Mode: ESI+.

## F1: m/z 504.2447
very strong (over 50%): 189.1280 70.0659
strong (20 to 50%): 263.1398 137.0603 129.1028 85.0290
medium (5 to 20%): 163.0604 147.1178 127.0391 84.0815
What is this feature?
Small ions: 147.1178 C11H15+, 129.1028 C6H13N2O+, 85.0290 C4H5O2+, 84.0815 C5H10N+, 70.0659 C4H8N+. Commonly read as 84.0815 (lysine or pipecolate immonium), 70.0659 (proline immonium), though other structures fit. Retention 579 s.

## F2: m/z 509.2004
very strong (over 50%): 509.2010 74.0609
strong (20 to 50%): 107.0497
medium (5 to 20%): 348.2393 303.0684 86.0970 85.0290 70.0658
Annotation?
Small ions: 107.0497 C7H7O+, 86.0970 C5H12N+, 85.0290 C4H5O2+, 74.0609 C3H8NO+, 70.0658 C4H8N+. Retention 579 s.

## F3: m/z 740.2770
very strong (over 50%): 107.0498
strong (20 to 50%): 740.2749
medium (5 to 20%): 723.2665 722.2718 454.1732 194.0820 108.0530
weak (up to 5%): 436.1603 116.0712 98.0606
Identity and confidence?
Best ion formula, uncertain: C34H46NO17+. (p = 0.65). Retention 585 s.
Peak formulas, by exact mass: m/z 740.2749 precursor; m/z 722.2718 C34H44NO16+; m/z 454.1732 C21H28NO10+; m/z 194.0820 C10H12NO3+; m/z 116.0712 C5H10NO2+; m/z 107.0498 C7H7O+; m/z 98.0606 C5H8NO+

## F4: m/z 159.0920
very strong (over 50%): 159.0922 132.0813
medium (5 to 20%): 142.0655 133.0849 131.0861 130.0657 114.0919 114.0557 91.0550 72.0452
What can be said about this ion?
C10H11N2+; most likely C10H10N2 as [M+H]+. No structure assigned. (p = 0.85). Retention 582 s.
Peak formulas, by exact mass: m/z 159.0922 precursor; m/z 142.0655 C10H8N+; m/z 132.0813 C9H10N+; m/z 130.0657 C9H8N+; m/z 91.0550 C7H7+

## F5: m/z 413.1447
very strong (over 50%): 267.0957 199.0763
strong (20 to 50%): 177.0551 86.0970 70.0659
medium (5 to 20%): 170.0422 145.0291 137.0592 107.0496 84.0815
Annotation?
Small ions: 107.0496 C7H7O+, 86.0970 C5H12N+, 84.0815 C5H10N+, 70.0659 C4H8N+. Commonly read as 86.0970 (leucine or isoleucine immonium), 84.0815 (lysine or pipecolate immonium), 70.0659 (proline immonium), though other structures fit. Retention 580 s.

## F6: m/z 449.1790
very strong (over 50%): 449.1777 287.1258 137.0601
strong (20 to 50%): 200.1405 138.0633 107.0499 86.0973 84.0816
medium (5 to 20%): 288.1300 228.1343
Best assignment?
Losses from the precursor: C6H10O5 to 287.1258. Small ions: 107.0499 C7H7O+, 86.0973 C5H12N+, 84.0816 C5H10N+. Commonly read as 86.0973 (leucine or isoleucine immonium), 84.0816 (lysine or pipecolate immonium), though other structures fit. Retention 582 s.

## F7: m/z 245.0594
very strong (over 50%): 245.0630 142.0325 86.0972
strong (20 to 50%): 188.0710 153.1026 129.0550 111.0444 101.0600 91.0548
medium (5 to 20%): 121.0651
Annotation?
Best ion formula, uncertain: C9H13N2O4S+. (p = 0.54). Retention 580 s.
Peak formulas, by exact mass: m/z 245.0630 precursor; m/z 153.1026 C8H13N2O+; m/z 142.0325 C6H8NOS+; m/z 129.0550 C6H9O3+; m/z 121.0651 C8H9O+; m/z 111.0444 C6H7O2+; m/z 101.0600 C5H9O2+; m/z 91.0548 C7H7+

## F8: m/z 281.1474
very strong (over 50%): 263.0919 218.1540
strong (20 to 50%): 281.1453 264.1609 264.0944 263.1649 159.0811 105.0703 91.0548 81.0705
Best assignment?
Ion formula C12H22N2NaO4+; adduct and structure open. This ion alone may not settle the call. Retention 586 s.

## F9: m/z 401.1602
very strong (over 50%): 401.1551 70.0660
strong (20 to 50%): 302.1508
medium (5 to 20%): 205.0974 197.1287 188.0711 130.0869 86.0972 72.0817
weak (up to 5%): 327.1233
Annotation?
Small ions: 130.0869 C6H12NO2+, 86.0972 C5H12N+, 72.0817 C4H10N+, 70.0660 C4H8N+. Commonly read as 86.0972 (leucine or isoleucine immonium), 70.0660 (proline immonium), though other structures fit. Retention 580 s.

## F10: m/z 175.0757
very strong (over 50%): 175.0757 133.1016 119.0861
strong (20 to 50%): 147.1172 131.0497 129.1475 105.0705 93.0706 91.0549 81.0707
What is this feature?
Small ions: 119.0861 C9H11+, 105.0705 C8H9+, 93.0706 C7H9+, 91.0549 C7H7+, 81.0707 C6H9+. Commonly read as 91.0549 (benzyl or tropylium), though other structures fit. Retention 585 s.

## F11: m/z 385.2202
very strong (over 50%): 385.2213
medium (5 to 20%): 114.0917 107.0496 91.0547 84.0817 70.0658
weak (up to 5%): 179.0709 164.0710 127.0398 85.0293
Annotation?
Small ions: 127.0398 C6H7O3+, 114.0917 C6H12NO+, 107.0496 C7H7O+, 91.0547 C7H7+, 85.0293 C4H5O2+, 84.0817 C5H10N+, 70.0658 C4H8N+. Commonly read as 91.0547 (benzyl or tropylium), 84.0817 (lysine or pipecolate immonium), 70.0658 (proline immonium), though other structures fit. Retention 588 s.

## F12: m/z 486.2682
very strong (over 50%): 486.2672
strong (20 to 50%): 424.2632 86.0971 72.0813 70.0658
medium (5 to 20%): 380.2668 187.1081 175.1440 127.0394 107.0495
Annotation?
Small ions: 127.0394 C6H7O3+, 107.0495 C7H7O+, 86.0971 C5H12N+, 72.0813 C4H10N+, 70.0658 C4H8N+. Commonly read as 86.0971 (leucine or isoleucine immonium), 70.0658 (proline immonium), though other structures fit. Retention 579 s.

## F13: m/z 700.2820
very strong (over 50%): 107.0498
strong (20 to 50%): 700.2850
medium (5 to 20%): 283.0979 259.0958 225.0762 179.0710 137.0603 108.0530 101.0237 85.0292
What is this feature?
Best ion formula, uncertain: C32H46NO16+. (p = 0.64). Retention 585 s.
Peak formulas, by exact mass: m/z 700.2850 precursor; m/z 283.0979 C17H15O4+; m/z 225.0762 C11H13O5+; m/z 179.0710 C10H11O3+; m/z 137.0603 C8H9O2+; m/z 107.0498 C7H7O+; m/z 101.0237 C4H5O3+; m/z 85.0292 C4H5O2+

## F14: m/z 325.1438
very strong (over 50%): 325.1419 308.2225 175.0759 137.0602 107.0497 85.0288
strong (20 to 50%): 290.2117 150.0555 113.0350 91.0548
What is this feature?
Small ions: 113.0350 C4H5N2O2+, 107.0497 C7H7O+, 91.0548 C7H7+, 85.0288 C4H5O2+. Commonly read as 91.0548 (benzyl or tropylium), though other structures fit. Retention 586 s.

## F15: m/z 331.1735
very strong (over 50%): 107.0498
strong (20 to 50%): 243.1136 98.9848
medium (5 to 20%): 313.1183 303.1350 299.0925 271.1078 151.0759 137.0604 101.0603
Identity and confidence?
Small ions: 107.0498 C7H7O+, 101.0603 C5H9O2+. Formula candidates: C14H28NaO7+ 0.09. Retention 579 s.

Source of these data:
Sample origin: Cyrtopodium glutiniferum
Instrument: Q Exactive Plus
Preparation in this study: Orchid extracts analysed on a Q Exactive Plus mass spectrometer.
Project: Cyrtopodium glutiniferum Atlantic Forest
